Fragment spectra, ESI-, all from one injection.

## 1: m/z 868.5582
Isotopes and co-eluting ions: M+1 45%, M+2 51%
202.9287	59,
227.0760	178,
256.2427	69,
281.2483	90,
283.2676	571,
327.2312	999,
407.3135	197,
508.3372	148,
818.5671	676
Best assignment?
Probably PC 40:6, C48H84NO8P, as [M+Cl]-. Eluted at 592 s. Energy setting: 25.

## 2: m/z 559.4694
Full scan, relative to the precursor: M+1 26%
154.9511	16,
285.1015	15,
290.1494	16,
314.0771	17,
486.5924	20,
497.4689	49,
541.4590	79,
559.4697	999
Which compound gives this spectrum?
Best ion formula, uncertain: C36H63O4-. Estimated probability 0.72. Eluted at 592 s. Energy setting: 25.
Peak formulas, by exact mass: 497.4689: C35H61O-; 541.4590: C36H61O3-; 559.4697: C36H63O4- precursor

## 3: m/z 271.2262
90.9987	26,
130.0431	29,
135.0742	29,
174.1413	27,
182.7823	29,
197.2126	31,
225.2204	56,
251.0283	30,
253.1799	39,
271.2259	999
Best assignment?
The ion is C16H31O3-. Eluted at 593 s. Energy setting: 25.

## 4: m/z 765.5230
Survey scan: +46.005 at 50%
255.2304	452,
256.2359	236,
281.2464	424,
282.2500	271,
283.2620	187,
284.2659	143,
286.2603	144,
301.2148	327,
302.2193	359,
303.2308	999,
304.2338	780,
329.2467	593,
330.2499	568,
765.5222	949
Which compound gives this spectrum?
The ion is C43H75NO8P-. Class: Glycerophospholipids. The selected precursor is its M+1 isotope peak. Estimated probability 0.97. Eluted at 596 s. Energy setting: 25.

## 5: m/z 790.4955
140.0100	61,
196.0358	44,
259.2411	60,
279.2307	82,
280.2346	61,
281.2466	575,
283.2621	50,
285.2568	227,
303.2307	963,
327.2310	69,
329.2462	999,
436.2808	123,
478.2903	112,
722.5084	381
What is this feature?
Probably PE O-36:5, C41H74NO7P, as [M-H+HCOONa]-. This ion alone may not settle the call. Estimated probability 0.88. The spectrum may be mixed. Eluted at 596 s. Energy setting: 25.
Peak formulas, by exact mass: 259.2411: C19H31-; 279.2307: C18H31O2-; 281.2466: C18H33O2-; 283.2621: C18H35O2-; 285.2568: C21H33-; 303.2307: C20H31O2-; 327.2310: C22H31O2-; 329.2462: C22H33O2-; 722.5084: C41H73NO7P-

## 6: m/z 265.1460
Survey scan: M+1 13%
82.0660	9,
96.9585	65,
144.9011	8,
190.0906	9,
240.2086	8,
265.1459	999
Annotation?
Best ion formula, uncertain: C12H25O4S-. Estimated probability 0.51. Eluted at 597 s. Energy setting: 25.
Chance of each structure for C12H26O4S [M-H]-: 0.32 Dodecyl sulfate, CCCCCCCCCCCCOS(=O)(=O)O; 0.68 none of these
Peak formulas, by exact mass: 96.9585: HO4S-; 265.1459: C12H25O4S- precursor

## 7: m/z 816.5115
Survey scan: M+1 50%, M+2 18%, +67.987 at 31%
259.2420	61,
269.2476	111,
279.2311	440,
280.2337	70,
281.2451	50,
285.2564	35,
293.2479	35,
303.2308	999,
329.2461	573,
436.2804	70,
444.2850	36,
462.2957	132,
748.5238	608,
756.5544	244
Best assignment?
A weak lead: PE O-38:6, C43H76NO7P, [M-H+HCOONa]-. This ion alone may not settle the call. Estimated probability 0.51. Eluted at 598 s. Energy setting: 25.
Peak formulas, by exact mass: 259.2420: C19H31-; 279.2311: C18H31O2-; 303.2308: C20H31O2-; 329.2461: C22H33O2-; 748.5238: C43H75NO7P-

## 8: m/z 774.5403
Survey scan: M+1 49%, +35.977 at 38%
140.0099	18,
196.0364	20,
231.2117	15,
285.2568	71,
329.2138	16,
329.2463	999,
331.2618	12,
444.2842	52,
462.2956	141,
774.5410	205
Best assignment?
A weak lead: PE O-40:7, C45H78NO7P, [M-H]-. Estimated probability 0.54. Eluted at 602 s. Energy setting: 25.
Peak formulas, by exact mass: 285.2568: C21H33-; 329.2463: C22H33O2-; 444.2842: C23H43NO5P-; 462.2956: C23H45NO6P-; 774.5410: C45H77NO7P- precursor

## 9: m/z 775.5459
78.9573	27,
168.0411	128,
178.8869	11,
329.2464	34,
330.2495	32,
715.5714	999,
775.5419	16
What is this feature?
The ion is C42H80O10P-. A better scan would help confirm this. The spectrum may be mixed. Eluted at 602 s. Energy setting: 25.

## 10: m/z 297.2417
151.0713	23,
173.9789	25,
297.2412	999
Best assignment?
The ion is C18H33O3-. A better scan would help confirm this. Eluted at 609 s. Energy setting: 25.

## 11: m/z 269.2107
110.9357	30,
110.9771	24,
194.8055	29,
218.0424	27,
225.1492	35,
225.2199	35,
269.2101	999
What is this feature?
Best ion formula, uncertain: C16H29O3-. Eluted at 609 s. Energy setting: 25.

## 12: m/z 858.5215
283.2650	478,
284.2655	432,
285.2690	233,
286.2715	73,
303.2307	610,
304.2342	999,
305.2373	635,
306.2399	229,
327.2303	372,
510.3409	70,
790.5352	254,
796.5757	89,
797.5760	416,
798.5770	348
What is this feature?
The ion is C46H78NNaO10P-. This ion alone may not settle the call. The spectrum may be mixed. Eluted at 610 s. Energy setting: 25.

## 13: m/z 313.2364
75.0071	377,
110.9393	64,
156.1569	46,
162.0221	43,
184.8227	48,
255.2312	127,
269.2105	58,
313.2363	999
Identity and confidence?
Best ion formula, uncertain: C18H33O4-. Eluted at 612 s. Energy setting: 25.

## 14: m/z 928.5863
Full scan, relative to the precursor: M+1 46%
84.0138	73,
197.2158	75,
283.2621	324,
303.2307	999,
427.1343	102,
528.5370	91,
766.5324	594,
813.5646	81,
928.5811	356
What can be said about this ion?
[M-H]- of C49H88NO13P; a weak lead is CCCCCC=CCC=CCC=CCC=CCCCC(=O)OC(COC(=O)CCCCCCCCCCCCCCCCC)COP(=O)(O)OCCNCC1(O)OCC(O)C(O)C1O or something close to it. Class: Glycerophospholipids. Estimated probability 0.55. Eluted at 613 s. Energy setting: 25.
Chance of each structure for C49H88NO13P [M-H]-: 0.55 CCCCCC=CCC=CCC=CCC=CCCCC(=O)OC(COC(=O)CCCCCCCCCCCCCCCCC)COP(=O)(O)OCCNCC1(O)OCC(O)C(O)C1O; 0.45 none of these
Peak formulas, by exact mass: 283.2621: C18H35O2-; 303.2307: C20H31O2-; 427.1343: C16H28O11P-; 766.5324: C43H77NO8P-; 928.5811: C49H87NO13P- precursor

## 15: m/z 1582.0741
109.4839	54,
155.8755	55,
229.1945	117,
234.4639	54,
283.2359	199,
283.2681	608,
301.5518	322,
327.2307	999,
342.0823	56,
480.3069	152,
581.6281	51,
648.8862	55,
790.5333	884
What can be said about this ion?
The ion is C90H155N2O16P2-. This ion alone may not settle the call. Much of the strong signal is not assigned to this ion. Eluted at 613 s. Energy setting: 25.

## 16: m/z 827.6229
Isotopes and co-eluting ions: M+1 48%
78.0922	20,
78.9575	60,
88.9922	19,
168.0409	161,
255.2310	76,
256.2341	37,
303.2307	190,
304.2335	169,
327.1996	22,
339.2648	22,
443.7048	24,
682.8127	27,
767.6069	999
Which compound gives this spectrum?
The ion is C46H88N2O8P-. Eluted at 616 s. Energy setting: 25.

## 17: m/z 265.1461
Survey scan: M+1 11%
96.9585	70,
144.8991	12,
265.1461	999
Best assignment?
[M-H]- of C12H26O4S; probably Dodecyl sulfate, CCCCCCCCCCCCOS(=O)(=O)O or a near isomer. A better scan would help confirm this. Estimated probability 0.73. Eluted at 619 s. Energy setting: 25.
Chance of each structure for C12H26O4S [M-H]-: 0.73 Dodecyl sulfate, CCCCCCCCCCCCOS(=O)(=O)O; 0.27 none of these
Peak formulas, by exact mass: 96.9585: HO4S-; 265.1461: C12H25O4S- precursor

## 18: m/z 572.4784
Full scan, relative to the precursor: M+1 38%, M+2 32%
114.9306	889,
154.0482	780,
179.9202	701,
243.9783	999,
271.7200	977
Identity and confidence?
The ion is C34H67ClNO3-. This ion alone may not settle the call. Much of the strong signal is not assigned to this ion. Eluted at 619 s. Energy setting: 25.

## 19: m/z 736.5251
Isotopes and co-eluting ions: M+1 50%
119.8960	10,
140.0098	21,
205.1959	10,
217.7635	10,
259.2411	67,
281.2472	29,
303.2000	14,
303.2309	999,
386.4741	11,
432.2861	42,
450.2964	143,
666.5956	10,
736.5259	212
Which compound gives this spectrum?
Best ion formula, uncertain: C42H75NO7P-. Eluted at 620 s. Energy setting: 25.
Peak formulas, by exact mass: 259.2411: C19H31-; 303.2309: C20H31O2-; 432.2861: C22H43NO5P-; 450.2964: C22H45NO6P-; 736.5259: C42H75NO7P- precursor

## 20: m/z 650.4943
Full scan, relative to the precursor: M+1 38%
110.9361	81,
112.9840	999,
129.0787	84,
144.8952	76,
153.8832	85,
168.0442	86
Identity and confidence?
A weak lead: Cer 34:1;O2, C34H67NO3, [M+CF3COO]-. This ion alone may not settle the call. Estimated probability 0.56. Eluted at 620 s. Energy setting: 25.
Peak formulas, by exact mass: 112.9840: C2F3O2-

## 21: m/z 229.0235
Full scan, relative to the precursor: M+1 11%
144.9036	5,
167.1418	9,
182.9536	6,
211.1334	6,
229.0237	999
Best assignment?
Reads as inorganic or metal-containing ion. A better scan would help confirm this. Estimated probability 0.78. Eluted at 620 s. Energy setting: 25.

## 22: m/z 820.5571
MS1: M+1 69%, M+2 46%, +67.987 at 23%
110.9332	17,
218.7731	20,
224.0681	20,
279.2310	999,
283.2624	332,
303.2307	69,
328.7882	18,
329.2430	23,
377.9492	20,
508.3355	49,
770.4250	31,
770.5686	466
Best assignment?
A weak lead: PC 36:2, C44H84NO8P, [M+Cl]-. Estimated probability 0.66. Eluted at 621 s. Energy setting: 25.
Peak formulas, by exact mass: 279.2310: C18H31O2-; 283.2624: C18H35O2-; 303.2307: C20H31O2-; 508.3355: C25H51NO7P-

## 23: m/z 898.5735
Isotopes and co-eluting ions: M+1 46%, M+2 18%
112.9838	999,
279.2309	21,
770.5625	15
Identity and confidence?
The ion is C48H85NO12P-. A better scan would help confirm this. Much of the strong signal is not assigned to this ion. Eluted at 624 s. Energy setting: 25.

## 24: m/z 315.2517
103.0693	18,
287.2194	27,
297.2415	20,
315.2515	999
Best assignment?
Ion C18H35O4-, likely [M-H]- of C18H36O4; structure open. Eluted at 627 s. Energy setting: 25.

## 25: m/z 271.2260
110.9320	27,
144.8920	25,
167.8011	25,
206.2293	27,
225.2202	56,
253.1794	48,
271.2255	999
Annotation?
The ion is C16H31O3-. Eluted at 627 s. Energy setting: 25.

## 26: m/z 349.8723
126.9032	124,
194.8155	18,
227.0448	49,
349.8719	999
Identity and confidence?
Reads as inorganic or metal-containing ion. A better scan would help confirm this. Estimated probability 0.78. Eluted at 630 s. Energy setting: 25.

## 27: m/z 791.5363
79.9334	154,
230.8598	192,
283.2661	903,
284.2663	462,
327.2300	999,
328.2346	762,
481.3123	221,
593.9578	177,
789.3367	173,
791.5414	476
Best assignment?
Best ion formula, uncertain: C45H77NO8P-. The selected precursor is its M+1 isotope peak. Eluted at 632 s. Energy setting: 25.

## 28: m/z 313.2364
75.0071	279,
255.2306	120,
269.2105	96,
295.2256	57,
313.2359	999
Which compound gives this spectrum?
Best ion formula, uncertain: C18H33O4-. Eluted at 633 s. Energy setting: 25.

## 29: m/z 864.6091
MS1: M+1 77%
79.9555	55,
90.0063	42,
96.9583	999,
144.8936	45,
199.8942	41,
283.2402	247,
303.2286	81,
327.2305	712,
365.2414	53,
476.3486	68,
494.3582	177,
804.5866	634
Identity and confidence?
The ion is C49H87NO9P-. Estimated probability 1.00. Eluted at 634 s. Energy setting: 25.
Peak formulas, by exact mass: 283.2402: C21H31-; 327.2305: C22H31O2-; 476.3486: C25H51NO5P-; 494.3582: C25H53NO6P-; 804.5866: C47H83NO7P-

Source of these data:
Acquired on: Thermo Q Exactive Plus Orbitrap
This injection: method: negative mode, reversed phase C18; run type: pooled QC; material: Liver; chromatography: Reversed phase; ACQUITY UPLC CSH C18 (100 x 2.1mm,1.7um)
Study: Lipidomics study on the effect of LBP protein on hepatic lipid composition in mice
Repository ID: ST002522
